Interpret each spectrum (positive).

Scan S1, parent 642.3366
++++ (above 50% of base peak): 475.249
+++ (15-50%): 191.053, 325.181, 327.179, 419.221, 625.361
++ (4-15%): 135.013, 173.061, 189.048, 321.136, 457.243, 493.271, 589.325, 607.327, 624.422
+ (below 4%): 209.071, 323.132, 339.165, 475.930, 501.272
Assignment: Ion formula C39H48NO7+; adduct and structure open. A better scan would help confirm this. RT 14.3 min.

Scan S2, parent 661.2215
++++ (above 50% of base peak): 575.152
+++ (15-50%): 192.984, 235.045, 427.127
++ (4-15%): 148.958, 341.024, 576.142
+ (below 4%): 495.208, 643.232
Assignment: Ion formula probably C36H37O12+. A better scan would help confirm this. RT 14.2 min.

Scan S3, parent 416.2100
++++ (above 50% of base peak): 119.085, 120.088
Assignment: Ion formula probably C17H30N5O7+. The call may need more than this one scan. Confidence 0.58. RT 13.2 min.
Peak assignments: 119.085: C9H11+

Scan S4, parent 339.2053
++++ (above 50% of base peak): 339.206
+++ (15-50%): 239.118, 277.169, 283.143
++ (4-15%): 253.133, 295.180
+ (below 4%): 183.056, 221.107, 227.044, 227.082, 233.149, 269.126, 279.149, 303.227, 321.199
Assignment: Tentative formulas, best first: C19H32O3P+, score 0.37; C20H32ClO2+, score 0.24. Mass differences fit C4H8 to 283.143. RT 13.6 min.

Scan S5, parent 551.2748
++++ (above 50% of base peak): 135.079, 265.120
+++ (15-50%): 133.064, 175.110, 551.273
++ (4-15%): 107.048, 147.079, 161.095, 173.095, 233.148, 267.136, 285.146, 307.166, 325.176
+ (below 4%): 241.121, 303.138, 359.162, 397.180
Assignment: Tentative formulas, best first: C36H39O5+, score 0.65. Under C36H39O5+: assigned ions: 325.176 C21H25O3+, 307.166 C21H23O2+, 285.146 C18H21O3+, 267.136 C18H19O2+, 265.120 C18H17O2+, 175.110 C12H15O+, 173.095 C12H13O+, 161.095 C11H13O+, 147.079 C10H11O+, 135.079 C9H11O+, 133.064 C9H9O+, 107.048 C7H7O+. RT 13.2 min.

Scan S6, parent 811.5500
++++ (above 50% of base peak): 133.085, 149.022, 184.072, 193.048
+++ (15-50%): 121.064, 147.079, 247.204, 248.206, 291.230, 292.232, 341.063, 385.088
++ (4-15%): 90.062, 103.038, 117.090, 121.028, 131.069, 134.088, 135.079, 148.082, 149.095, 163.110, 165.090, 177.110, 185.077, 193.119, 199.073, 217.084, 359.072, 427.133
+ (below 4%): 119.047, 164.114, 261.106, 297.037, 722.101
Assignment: By mass alone: 149.095 C10H13O+, 133.085 C6H13O3+, 131.069 C6H11O3+, 121.064 C8H9O+, 103.038 C4H7O3+. Commonly read as 133.085 (polyethylene glycol unit), though other structures fit. RT 14.0 min.

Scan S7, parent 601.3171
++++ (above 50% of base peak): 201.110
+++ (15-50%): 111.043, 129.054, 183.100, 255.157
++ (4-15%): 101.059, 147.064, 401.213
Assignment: Likely (AA-BD)3 cyclic, O=C1CCCCC(=O)OCCCCOC(=O)CCCCC(=O)OCCCCOC(=O)CCCCC(=O)OCCCCO1 or a close isomer (C30H48O12, [M+H]+). Likely class: Carboxylic acids and derivatives. Confidence 0.77. RT 13.5 min.
Ranked candidates for C30H48O12 [M+H]+: (AA-BD)3 cyclic, O=C1CCCCC(=O)OCCCCOC(=O)CCCCC(=O)OCCCCOC(=O)CCCCC(=O)OCCCCO1: 0.40; something else: 0.60
Peak assignments: 101.059: C5H9O2+; 111.043: C6H7O2+; 129.054: C6H9O3+; 147.064: C6H11O4+; 183.100: C10H15O3+; 201.110: C10H17O4+; 255.157: C14H23O4+; 401.213: C20H33O8+

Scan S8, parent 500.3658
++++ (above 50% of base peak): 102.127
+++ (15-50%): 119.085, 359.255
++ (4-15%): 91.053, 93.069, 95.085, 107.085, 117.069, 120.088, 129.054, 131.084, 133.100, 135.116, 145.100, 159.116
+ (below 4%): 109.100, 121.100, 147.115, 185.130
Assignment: By mass alone: 145.100 C11H13+, 133.100 C10H13+, 131.084 C10H11+, 129.054 C6H9O3+, 119.085 C9H11+, 107.085 C8H11+, 102.127 C6H16N+, 95.085 C7H11+, 93.069 C7H9+, 91.053 C7H7+. RT 14.2 min.

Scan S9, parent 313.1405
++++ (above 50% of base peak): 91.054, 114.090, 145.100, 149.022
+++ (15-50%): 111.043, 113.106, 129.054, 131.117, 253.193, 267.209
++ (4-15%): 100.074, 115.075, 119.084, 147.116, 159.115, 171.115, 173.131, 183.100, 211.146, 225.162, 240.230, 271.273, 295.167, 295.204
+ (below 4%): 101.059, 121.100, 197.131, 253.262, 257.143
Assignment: Ion C19H21O4+, likely [M+H]+ of C19H20O4; structure open. Likely class: Benzene and substituted derivatives. Confidence 0.79. RT 13.4 min.
Ranked candidates for C19H20O4 [M+H]+: Benzyl butyl phthalate, CCCCOC(=O)c1ccccc1C(=O)OCc1ccccc1: 0.18; 2-(1-phenylpentoxycarbonyl)benzoic acid, CCCCC(OC(=O)c1ccccc1C(=O)O)c1ccccc1: 0.04; something else: 0.78
Peak assignments: 91.054: C7H7+; 111.043: C6H7O2+; 115.075: C6H11O2+; 119.084: C9H11+; 129.054: C6H9O3+; 145.100: C11H13+; 147.116: C11H15+; 149.022: C8H5O3+; 159.115: C12H15+; 171.115: C13H15+; 173.131: C13H17+; 183.100: C10H15O3+; 211.146: C16H19+; 225.162: C17H21+

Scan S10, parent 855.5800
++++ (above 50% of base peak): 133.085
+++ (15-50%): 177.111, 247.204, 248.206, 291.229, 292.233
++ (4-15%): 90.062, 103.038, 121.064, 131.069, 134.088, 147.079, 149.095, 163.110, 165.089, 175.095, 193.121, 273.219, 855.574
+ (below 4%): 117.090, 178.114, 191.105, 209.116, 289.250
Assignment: By mass alone: 149.095 C10H13O+, 133.085 C6H13O3+, 131.069 C6H11O3+, 121.064 C8H9O+, 103.038 C4H7O3+. Commonly read as 133.085 (polyethylene glycol unit), though other structures fit. RT 13.9 min.

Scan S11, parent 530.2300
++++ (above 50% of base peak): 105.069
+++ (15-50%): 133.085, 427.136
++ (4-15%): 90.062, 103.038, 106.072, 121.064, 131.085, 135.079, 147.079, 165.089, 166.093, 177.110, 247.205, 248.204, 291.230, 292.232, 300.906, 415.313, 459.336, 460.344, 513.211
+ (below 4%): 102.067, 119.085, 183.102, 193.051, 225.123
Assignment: By mass alone: 135.079 C9H11O+, 133.085 C6H13O3+, 121.064 C8H9O+, 105.069 C8H9+, 103.038 C4H7O3+. Commonly read as 133.085 (polyethylene glycol unit), though other structures fit. RT 14.6 min.

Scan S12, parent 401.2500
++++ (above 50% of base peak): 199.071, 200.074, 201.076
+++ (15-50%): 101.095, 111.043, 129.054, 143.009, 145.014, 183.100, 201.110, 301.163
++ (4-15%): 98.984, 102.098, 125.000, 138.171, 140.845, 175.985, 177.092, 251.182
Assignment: By mass alone: 129.054 C6H9O3+, 111.043 C6H7O2+, 101.095 C6H13O+. RT 14.1 min.

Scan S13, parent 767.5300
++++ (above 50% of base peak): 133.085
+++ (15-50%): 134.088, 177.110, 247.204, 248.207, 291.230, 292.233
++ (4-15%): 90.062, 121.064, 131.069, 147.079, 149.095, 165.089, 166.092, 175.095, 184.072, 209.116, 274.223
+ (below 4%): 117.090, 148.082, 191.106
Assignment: By mass alone: 149.095 C10H13O+, 147.079 C10H11O+, 133.085 C6H13O3+, 131.069 C6H11O3+, 121.064 C8H9O+. Commonly read as 133.085 (polyethylene glycol unit), though other structures fit. RT 14.2 min.

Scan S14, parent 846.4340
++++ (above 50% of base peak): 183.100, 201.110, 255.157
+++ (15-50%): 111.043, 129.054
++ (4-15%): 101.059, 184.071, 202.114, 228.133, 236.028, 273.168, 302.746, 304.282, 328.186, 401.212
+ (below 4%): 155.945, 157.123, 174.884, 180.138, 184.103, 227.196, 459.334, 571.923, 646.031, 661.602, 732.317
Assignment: By mass alone: 129.054 C6H9O3+, 111.043 C6H7O2+, 101.059 C5H9O2+. RT 13.4 min.

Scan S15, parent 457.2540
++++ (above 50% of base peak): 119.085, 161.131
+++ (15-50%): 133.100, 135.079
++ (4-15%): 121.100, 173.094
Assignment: Ion formula probably C27H37O6+. A better scan would help confirm this. Confidence 0.69. RT 13.1 min.
Peak assignments: 119.085: C9H11+; 121.100: C9H13+; 133.100: C10H13+; 135.079: C9H11O+; 161.131: C12H17+; 173.094: C12H13O+

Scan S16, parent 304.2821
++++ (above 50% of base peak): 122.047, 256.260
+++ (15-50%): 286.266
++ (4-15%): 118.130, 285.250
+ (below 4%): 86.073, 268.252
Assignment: Ion formula probably C17H38NO3+. A better scan would help confirm this. Some main peaks are unassigned, so the spectrum may be mixed. RT 13.8 min.

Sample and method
Sample origin: Homo sapiens
Instrument: LTQ Orbitrap Velos
Preparation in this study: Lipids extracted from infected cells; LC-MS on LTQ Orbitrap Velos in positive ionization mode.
Sample: treatment: icSARS-CoV delta ORF6 mutant infection; dose: MOI 5; strain: 2B4; method: lipidomics, positive ionization, LTQ Orbitrap Velos; time: 24 h post-infection; material: cells
Data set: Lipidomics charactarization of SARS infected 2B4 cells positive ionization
Tags: proteomics
